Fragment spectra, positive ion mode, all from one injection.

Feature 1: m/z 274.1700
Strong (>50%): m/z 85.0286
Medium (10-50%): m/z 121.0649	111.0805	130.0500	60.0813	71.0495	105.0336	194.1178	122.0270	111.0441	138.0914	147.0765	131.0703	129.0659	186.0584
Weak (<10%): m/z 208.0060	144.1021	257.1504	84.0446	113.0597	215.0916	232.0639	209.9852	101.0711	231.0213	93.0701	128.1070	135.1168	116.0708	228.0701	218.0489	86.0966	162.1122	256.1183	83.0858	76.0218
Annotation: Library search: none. No formula scored well. Small ions: 138.0914 C8H12NO+, 111.0805 C7H11O+, 101.0711 C4H9N2O+, 84.0446 C4H6NO+, 71.0495 C4H7O+, 60.0813 C3H10N+. Elutes at 1.3 min.

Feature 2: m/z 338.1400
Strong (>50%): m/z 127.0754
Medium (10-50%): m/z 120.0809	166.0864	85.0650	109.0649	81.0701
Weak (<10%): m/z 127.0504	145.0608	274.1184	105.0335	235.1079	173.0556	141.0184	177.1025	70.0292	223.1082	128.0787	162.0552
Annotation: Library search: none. No formula scored well. Small ions: 145.0608 C5H9N2O3+, 127.0754 C7H11O2+, 127.0504 C5H7N2O2+, 120.0809 C8H10N+, 109.0649 C7H9O+, 85.0650 C5H9O+, 81.0701 C6H9+. Elutes at 1.3 min.

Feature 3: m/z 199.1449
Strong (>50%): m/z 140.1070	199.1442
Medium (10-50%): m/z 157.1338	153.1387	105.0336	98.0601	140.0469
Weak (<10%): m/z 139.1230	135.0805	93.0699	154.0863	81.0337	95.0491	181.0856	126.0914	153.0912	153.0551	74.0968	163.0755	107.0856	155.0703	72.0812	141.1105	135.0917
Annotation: C10H19N2O2+; most likely C10H18N2O2 as [M+H]+. No structure assigned. Elutes at 1.2 min.
Peak assignments: 199.1442 C10H19N2O2+ (precursor); 157.1338 C8H17N2O+ loss of C2H2O; 154.0863 C8H12NO2+ loss of C2H7N; 153.1387 C9H17N2+ loss of CH2O2; 153.0912 C9H13O2+ loss of CH6N2; 140.1070 C8H14NO+ loss of C2H5NO; 139.1230 C8H15N2+ loss of C2H4O2; 135.0805 C9H11O+ loss of CH8N2O; 126.0914 C7H12NO+ loss of C3H7NO; 105.0336 C7H5O+ loss of C3H14N2O; 98.0601 C5H8NO+; 95.0491 C6H7O+; 93.0699 C7H9+; 81.0337 C5H5O+; 74.0968 C4H12N+

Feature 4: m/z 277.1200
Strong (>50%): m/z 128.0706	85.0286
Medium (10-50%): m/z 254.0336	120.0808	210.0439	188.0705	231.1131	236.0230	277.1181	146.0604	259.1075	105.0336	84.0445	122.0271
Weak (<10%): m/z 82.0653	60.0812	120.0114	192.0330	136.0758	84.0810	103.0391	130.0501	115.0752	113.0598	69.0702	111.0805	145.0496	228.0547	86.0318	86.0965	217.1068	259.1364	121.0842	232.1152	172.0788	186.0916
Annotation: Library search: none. No formula scored well. Small ions: 136.0758 C8H10NO+, 130.0501 C5H8NO3+, 128.0706 C6H10NO2+, 120.0808 C8H10N+, 113.0598 C6H9O2+, 111.0805 C7H11O+, 103.0391 C4H7O3+, 85.0286 C4H5O2+, 84.0810 C5H10N+, 84.0445 C4H6NO+, 82.0653 C5H8N+, 69.0702 C5H9+, 60.0812 C3H10N+. Elutes at 1.3 min.

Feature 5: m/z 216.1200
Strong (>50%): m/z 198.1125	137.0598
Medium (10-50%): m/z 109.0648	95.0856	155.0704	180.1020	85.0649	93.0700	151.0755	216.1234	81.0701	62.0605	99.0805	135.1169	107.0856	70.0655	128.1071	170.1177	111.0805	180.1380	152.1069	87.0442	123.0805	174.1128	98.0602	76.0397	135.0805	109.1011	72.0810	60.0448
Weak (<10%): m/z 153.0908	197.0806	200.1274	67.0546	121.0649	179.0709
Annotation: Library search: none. No formula scored well. Small ions: 76.0397 C2H6NO2+, 72.0810 C4H10N+, 62.0605 C2H8NO+, 60.0448 C2H6NO+. Elutes at 1.2 min.

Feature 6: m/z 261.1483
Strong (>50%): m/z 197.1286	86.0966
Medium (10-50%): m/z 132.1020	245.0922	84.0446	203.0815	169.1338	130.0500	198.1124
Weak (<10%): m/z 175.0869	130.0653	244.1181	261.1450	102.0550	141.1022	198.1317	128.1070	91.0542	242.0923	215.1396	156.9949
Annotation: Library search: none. No formula scored well. Small ions: 169.1338 C9H17N2O+, 141.1022 C7H13N2O+, 128.1070 C7H14NO+, 86.0966 C5H12N+, 84.0446 C4H6NO+. Elutes at 1.2 min.

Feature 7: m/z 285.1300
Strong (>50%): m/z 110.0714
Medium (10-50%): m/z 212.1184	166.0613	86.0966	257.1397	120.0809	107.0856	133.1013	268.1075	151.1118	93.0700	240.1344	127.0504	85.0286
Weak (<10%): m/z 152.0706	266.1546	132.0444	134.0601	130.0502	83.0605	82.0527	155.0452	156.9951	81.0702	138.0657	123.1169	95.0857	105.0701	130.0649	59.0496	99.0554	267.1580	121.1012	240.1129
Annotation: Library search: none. No formula scored well. Small ions: 133.1013 C10H13+, 110.0714 C5H8N3+, 107.0856 C8H11+, 93.0700 C7H9+, 85.0286 C4H5O2+, 83.0605 C4H7N2+. Elutes at 1.2 min.

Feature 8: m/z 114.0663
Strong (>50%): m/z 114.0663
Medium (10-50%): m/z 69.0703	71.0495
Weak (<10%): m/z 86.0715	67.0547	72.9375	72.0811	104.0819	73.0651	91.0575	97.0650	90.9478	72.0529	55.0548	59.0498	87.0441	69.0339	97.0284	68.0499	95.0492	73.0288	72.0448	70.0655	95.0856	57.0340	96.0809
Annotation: Ion formula probably C4H8N3O+. A better scan would help confirm this. Elutes at 1.3 min.

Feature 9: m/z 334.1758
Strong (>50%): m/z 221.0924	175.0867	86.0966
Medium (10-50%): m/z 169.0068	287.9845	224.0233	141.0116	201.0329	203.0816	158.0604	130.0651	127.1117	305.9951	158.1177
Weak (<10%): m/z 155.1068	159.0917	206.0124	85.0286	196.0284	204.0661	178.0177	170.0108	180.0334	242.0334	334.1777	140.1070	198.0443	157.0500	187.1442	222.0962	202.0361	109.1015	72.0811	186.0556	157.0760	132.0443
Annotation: Probably not a sample metabolite as such: calcium adduct ion, CaC11H31N2O5Na+. Elutes at 1.2 min.

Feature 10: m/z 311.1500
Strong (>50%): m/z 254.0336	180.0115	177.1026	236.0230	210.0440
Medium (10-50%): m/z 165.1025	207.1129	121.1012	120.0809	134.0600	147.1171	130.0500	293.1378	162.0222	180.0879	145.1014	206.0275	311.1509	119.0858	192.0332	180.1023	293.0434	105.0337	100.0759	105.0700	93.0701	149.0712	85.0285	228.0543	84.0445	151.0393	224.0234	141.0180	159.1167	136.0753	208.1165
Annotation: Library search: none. No formula scored well. Small ions: 165.1025 C9H13N2O+, 159.1167 C12H15+, 147.1171 C11H15+, 145.1014 C11H13+, 130.0500 C5H8NO3+, 121.1012 C9H13+, 120.0809 C8H10N+, 119.0858 C9H11+, 105.0700 C8H9+, 100.0759 C5H10NO+, 93.0701 C7H9+, 85.0285 C4H5O2+, 84.0445 C4H6NO+. Elutes at 1.3 min.

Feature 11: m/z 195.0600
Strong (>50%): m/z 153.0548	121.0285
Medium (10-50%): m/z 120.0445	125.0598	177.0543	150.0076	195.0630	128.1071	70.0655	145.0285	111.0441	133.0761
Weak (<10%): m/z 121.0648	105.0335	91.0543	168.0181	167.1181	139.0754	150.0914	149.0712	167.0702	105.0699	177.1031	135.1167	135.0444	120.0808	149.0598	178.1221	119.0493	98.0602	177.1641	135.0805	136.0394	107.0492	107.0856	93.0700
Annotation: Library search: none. No formula scored well. Small ions: 133.0761 C8H9N2+, 121.0648 C8H9O+, 120.0808 C8H10N+, 105.0699 C8H9+, 91.0543 C7H7+, 70.0655 C4H8N+. Elutes at 1.2 min.

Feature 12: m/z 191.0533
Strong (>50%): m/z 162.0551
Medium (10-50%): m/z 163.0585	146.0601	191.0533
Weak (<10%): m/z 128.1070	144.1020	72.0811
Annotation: C10H8NO3+; most likely C10H7NO3 as [M+H]+. No structure assigned. The selected precursor is its M+1 isotope peak. Elutes at 1.3 min.

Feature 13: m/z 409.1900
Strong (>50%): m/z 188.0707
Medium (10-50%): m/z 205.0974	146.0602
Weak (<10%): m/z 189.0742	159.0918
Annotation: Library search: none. Formula candidates: C19H29N4O4S+ 0.39. Elutes at 1.2 min.

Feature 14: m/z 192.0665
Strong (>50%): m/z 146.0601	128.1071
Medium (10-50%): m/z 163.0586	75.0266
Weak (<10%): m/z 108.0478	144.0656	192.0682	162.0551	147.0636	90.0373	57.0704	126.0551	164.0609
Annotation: C10H10NO3+; most likely C10H9NO3 as [M+H]+. No structure assigned. Much of the strong signal is not assigned to this ion. Elutes at 1.2 min.

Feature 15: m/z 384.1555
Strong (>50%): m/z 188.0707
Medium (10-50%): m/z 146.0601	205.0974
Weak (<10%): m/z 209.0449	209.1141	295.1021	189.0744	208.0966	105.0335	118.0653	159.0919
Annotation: Ion formula probably C20H22N3O5+. Likely class: Carboxylic acids and derivatives. Elutes at 1.3 min.
Peak assignments: 209.0449 C10H9O5+; 205.0974 C11H13N2O2+; 188.0707 C11H10NO2+; 146.0601 C9H8NO+

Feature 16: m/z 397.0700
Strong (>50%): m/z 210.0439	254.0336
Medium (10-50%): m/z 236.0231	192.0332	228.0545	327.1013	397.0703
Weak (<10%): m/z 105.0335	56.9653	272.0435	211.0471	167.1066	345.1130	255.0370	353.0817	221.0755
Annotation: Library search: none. Formula candidates: C16H17N2O8S+ 0.73. The first would be C16H16N2O8S as [M+H]+. Assuming C16H17N2O8S+: fragment formulas: 254.0336 C7H12NO7S+, 236.0231 C7H10NO6S+, 210.0439 C6H12NO5S+, 192.0332 C6H10NO4S+, 105.0335 C7H5O+. Elutes at 1.3 min.

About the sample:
Source: Homo sapiens
MS platform: Q Exactive
This injection: extract: methanol; material: urine; method: C18 positive ESI, Q Exactive; clinical group: healthy
Dataset: Amerindians UrbanizationGradient
Accession: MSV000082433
